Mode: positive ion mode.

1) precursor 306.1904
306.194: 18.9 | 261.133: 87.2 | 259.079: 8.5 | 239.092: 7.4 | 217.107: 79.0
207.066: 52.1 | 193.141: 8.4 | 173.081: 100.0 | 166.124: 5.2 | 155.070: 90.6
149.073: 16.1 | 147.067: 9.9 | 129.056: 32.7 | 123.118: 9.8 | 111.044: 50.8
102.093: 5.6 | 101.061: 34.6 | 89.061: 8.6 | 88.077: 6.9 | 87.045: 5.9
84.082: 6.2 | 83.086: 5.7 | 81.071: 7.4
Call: Tentative composition C14H28NO6+. This scan alone may not settle the call. tR 163 s.
Assigned peaks: 81.071 C6H9+; 83.086 C6H11+; 87.045 C4H7O2+; 89.061 C4H9O2+; 101.061 C5H9O2+; 111.044 C6H7O2+; 123.118 C9H15+; 129.056 C6H9O3+; 147.067 C6H11O4+; 166.124 C10H16NO+; 173.081 C8H13O4+; 217.107 C10H17O5+; 261.133 C12H21O6+; 306.194 C14H28NO6+ (precursor)

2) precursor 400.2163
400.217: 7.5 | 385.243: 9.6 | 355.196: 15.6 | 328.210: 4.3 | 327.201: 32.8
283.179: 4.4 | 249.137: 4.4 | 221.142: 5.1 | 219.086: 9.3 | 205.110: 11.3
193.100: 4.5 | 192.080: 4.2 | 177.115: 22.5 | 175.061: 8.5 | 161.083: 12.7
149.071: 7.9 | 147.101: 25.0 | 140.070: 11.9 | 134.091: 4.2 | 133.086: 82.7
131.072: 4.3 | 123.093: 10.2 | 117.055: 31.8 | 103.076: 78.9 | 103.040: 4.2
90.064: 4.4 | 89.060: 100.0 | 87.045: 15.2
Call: Ranked ion formulas (unconfirmed): C16H34NO10+ (score 0.23, explains 87%). Losses from the precursor: CH3NO to 355.196. Small ions: 123.093 C7H11N2+, 117.055 C5H9O3+, 89.060 C4H9O2+, 87.045 C4H7O2+. tR 164 s.

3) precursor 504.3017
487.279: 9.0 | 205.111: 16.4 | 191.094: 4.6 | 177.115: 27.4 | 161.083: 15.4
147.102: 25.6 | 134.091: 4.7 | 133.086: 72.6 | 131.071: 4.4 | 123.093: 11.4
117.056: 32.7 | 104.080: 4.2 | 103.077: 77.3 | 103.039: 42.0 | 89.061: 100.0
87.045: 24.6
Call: Tentative composition C21H46NO12+. Likely class: Carboxylic acids and derivatives. tR 164 s.
Assigned peaks: 87.045 C4H7O2+; 89.061 C4H9O2+; 103.039 C4H7O3+; 103.077 C5H11O2+; 117.056 C5H9O3+; 131.071 C6H11O3+; 147.102 C7H15O3+; 161.083 C7H13O4+; 191.094 C8H15O5+; 487.279 C21H43O12+

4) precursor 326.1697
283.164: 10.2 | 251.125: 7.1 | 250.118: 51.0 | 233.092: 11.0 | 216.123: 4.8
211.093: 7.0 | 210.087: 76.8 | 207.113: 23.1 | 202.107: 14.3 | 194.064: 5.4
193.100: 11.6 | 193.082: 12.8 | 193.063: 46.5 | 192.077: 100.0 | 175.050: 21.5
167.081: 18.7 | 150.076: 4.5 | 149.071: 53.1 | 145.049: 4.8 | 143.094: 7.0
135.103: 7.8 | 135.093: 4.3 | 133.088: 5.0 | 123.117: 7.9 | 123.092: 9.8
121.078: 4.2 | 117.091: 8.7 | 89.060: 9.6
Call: Tentative composition C15H24N3O5+. tR 165 s.
Assigned peaks: 89.060 C4H9O2+; 117.091 C6H13O2+; 121.078 C7H9N2+; 123.092 C7H11N2+; 123.117 C9H15+; 135.093 C8H11N2+; 135.103 C6H15O3+; 145.049 C6H9O4+; 149.071 C8H9N2O+; 167.081 C8H11N2O2+; 175.050 C9H7N2O2+; 192.077 C9H10N3O2+; 202.107 C9H16NO4+; 207.113 C11H15N2O2+; 210.087 C9H12N3O3+; 216.123 C10H18NO4+; 233.092 C12H13N2O3+; 250.118 C12H16N3O3+; 283.164 C14H23N2O4+

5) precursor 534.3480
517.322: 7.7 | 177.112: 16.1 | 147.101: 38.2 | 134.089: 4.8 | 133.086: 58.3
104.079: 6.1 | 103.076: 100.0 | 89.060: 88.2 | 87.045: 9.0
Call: Likely COCCOCCOCCOCCOCCOCCOCCOCCOCCOCCOCCO (C23H48O12, [M+NH4]+). Likely class: Organooxygen compounds. tR 165 s.
Structure candidates for C23H48O12 [M+NH4]+, most likely first: COCCOCCOCCOCCOCCOCCOCCOCCOCCOCCOCCO 0.77; other 0.23
Assigned peaks: 87.045 C4H7O2+; 89.060 C4H9O2+; 103.076 C5H11O2+; 147.101 C7H15O3+; 177.112 C8H17O4+; 517.322 C23H49O12+

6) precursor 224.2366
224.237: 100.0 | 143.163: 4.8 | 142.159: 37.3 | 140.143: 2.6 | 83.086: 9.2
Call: Likely formula C15H29N ([M+H]+, ion C15H30N+). Likely class: Organonitrogen compounds. tR 167 s.
Assigned peaks: 83.086 C6H11+; 140.143 C9H18N+; 142.159 C9H20N+; 224.237 C15H30N+ (precursor)

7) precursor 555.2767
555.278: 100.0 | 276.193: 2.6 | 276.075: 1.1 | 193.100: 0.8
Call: Tentatively COCCOCCOCCOCCOCCOCCOCCOCCOCCOCCOCCO (C23H48O12, [M+K]+). Likely class: Organooxygen compounds. Another ion of the same compound would help confirm this. tR 167 s.
Assigned peaks: 193.100 C10H18KO+; 555.278 C23H48KO12+ (precursor)

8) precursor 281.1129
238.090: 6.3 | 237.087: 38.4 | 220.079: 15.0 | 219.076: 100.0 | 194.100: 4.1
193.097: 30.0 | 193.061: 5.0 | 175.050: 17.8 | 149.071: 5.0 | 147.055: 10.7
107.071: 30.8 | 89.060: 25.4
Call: Ranked ion formulas (unconfirmed): C13H17N2O5+ (score 0.61, explains 80%). Top candidate: [M+H]+ of C13H16N2O5. Assuming C13H17N2O5+: fragment formulas: 237.087 C11H13N2O4+, 219.076 C11H11N2O3+, 193.097 C10H13N2O2+, 193.061 C9H9N2O3+, 175.050 C9H7N2O2+, 149.071 C8H9N2O+, 147.055 C8H7N2O+, 107.071 C4H11O3+, 89.060 C4H9O2+. tR 167 s.

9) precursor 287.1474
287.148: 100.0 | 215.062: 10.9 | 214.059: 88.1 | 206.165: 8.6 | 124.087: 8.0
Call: Tentative composition C13H20N4NaO2+. Another ion of the same compound would help confirm this. tR 168 s.
Assigned peaks: 124.087 C6H10N3+; 206.165 C12H20N3+; 214.059 C9H9N3NaO2+; 287.148 C13H20N4NaO2+ (precursor)

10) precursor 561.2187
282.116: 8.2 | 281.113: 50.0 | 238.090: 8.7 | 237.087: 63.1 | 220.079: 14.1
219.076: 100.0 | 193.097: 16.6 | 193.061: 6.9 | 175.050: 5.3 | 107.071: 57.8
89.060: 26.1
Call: Small ions: 107.071 C4H11O3+, 89.060 C4H9O2+. tR 169 s.

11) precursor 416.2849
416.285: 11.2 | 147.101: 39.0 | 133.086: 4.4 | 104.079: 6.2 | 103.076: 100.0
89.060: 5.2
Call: Likely COCCOCCOCCOCCOCCOCCOCCOCCOC (C18H38O9, [M+NH4]+). Likely class: Organooxygen compounds. tR 169 s.
Structure candidates for C18H38O9 [M+NH4]+, most likely first: COCCOCCOCCOCCOCCOCCOCCOCCOC 0.79; other 0.21
Assigned peaks: 89.060 C4H9O2+; 103.076 C5H11O2+; 147.101 C7H15O3+; 416.285 C18H42NO9+ (precursor)

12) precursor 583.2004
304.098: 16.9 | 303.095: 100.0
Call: Ranked ion formulas (unconfirmed): C22H35N2O16+ (score 0.10, explains 100%). tR 170 s.

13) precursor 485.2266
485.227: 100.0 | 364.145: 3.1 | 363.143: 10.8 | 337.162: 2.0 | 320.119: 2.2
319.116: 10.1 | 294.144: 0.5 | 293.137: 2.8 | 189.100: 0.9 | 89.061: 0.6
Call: Likely formula C25H30N6O3 ([M+Na]+, ion C25H30N6NaO3+). tR 170 s.
Assigned peaks: 319.116 C16H16N4NaO2+; 337.162 C17H22N4NaO2+; 485.227 C25H30N6NaO3+ (precursor)

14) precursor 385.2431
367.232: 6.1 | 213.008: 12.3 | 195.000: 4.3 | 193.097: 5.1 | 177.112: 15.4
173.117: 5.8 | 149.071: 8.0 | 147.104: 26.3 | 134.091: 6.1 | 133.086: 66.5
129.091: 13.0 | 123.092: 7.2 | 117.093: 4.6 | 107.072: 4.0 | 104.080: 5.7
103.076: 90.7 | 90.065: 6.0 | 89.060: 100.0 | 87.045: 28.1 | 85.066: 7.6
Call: Tentatively COCCOCCOCCOCCOCCOCCOCCOCCO (C17H36O9, [M+H]+). Likely class: Organooxygen compounds. tR 170 s.
Structure candidates for C17H36O9 [M+H]+, most likely first: COCCOCCOCCOCCOCCOCCOCCOCCO 0.51; other 0.49
Assigned peaks: 85.066 C5H9O+; 87.045 C4H7O2+; 89.060 C4H9O2+; 103.076 C5H11O2+; 107.072 C4H11O3+; 117.093 C6H13O2+; 129.091 C7H13O2+; 147.104 C7H15O3+; 173.117 C9H17O3+; 177.112 C8H17O4+; 367.232 C17H35O8+

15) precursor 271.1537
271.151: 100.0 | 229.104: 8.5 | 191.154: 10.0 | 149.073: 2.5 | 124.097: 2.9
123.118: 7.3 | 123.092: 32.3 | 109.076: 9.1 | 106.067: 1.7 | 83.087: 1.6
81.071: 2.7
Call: Small ions: 123.118 C9H15+, 81.071 C6H9+. tR 171 s.

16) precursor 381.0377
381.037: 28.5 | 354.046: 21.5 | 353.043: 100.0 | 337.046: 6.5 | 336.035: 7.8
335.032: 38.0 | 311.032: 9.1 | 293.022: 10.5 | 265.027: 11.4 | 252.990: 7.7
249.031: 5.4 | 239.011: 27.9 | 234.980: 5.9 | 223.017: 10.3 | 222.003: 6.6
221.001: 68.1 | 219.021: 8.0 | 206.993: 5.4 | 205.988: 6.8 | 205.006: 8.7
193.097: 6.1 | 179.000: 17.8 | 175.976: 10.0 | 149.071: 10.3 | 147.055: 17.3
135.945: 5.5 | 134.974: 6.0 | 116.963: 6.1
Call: Reads as metal adduct ion. tR 172 s.

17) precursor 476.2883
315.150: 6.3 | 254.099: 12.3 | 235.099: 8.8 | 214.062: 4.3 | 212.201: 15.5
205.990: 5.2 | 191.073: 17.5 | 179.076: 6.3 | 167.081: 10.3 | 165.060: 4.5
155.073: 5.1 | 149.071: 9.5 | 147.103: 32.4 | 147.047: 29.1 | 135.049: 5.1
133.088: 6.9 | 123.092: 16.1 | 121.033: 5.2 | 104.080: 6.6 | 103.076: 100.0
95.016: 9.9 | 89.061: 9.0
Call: Tentative composition C20H46NO9S+. tR 172 s.
Assigned peaks: 89.061 C4H9O2+; 95.016 C2H7O2S+; 103.076 C5H11O2+; 121.033 C4H9O2S+; 135.049 C5H11O2S+; 147.047 C6H11O2S+; 147.103 C7H15O3+; 191.073 C8H15O3S+; 212.201 C13H26NO+; 315.150 C12H27O7S+

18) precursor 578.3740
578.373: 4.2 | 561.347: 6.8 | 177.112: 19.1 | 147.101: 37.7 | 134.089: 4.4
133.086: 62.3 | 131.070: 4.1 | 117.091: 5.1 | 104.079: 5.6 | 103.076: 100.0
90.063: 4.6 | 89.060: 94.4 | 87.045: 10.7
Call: Likely COCCOCCOCCOCCOCCOCCOCCOCCOCCOCCOCCOCCO (C25H52O13, [M+NH4]+). Likely class: Organooxygen compounds. tR 172 s.
Structure candidates for C25H52O13 [M+NH4]+, most likely first: COCCOCCOCCOCCOCCOCCOCCOCCOCCOCCOCCOCCO 0.70; other 0.30
Assigned peaks: 87.045 C4H7O2+; 89.060 C4H9O2+; 103.076 C5H11O2+; 117.091 C6H13O2+; 131.070 C6H11O3+; 147.101 C7H15O3+; 177.112 C8H17O4+; 561.347 C25H53O13+; 578.373 C25H56NO13+ (precursor)

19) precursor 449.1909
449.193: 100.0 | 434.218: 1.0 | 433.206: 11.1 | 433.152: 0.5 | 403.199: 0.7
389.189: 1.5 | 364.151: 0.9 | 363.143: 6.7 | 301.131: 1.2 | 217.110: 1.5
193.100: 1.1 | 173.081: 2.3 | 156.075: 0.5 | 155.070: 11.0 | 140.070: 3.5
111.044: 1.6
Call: Likely formula C20H30N2O8 ([M+Na]+, ion C20H30N2NaO8+). Another ion of the same compound would help confirm this. tR 172 s.
Assigned peaks: 111.044 C6H7O2+; 173.081 C8H13O4+; 449.193 C20H30N2NaO8+ (precursor)

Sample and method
Source: Homo sapiens
Mass spectrometer: Q Exactive
Preparation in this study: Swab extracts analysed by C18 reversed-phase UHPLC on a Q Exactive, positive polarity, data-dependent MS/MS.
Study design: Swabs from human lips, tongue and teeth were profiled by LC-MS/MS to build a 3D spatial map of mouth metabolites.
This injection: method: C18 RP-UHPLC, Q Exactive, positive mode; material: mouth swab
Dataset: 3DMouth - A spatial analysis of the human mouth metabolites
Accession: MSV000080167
